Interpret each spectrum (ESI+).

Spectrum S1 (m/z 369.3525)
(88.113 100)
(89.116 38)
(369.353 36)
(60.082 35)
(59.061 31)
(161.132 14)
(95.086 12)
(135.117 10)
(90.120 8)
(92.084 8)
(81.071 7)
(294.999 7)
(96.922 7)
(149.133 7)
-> Tentative composition C27H45+. This scan alone may not settle the call. Retention 834 s.

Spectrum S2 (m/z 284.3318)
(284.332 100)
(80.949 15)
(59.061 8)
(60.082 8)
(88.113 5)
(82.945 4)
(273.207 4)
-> Composition C19H42N+; not identified further. Retention 834 s.

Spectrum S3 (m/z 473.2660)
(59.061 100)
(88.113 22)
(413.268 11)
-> By mass alone: 88.113 C5H14N+, 59.061 C2H7N2+. Tentative formulas, best first: C26H37N2O6+ 0.49. Retention 836 s.

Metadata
Sample origin: Homo sapiens
Preparation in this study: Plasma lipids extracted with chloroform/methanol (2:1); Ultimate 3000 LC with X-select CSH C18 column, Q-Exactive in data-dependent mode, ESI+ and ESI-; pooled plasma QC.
Method: positive mode (ESI+)
Material: plasma
Extract: chloroform/methanol (2:1)
Dataset: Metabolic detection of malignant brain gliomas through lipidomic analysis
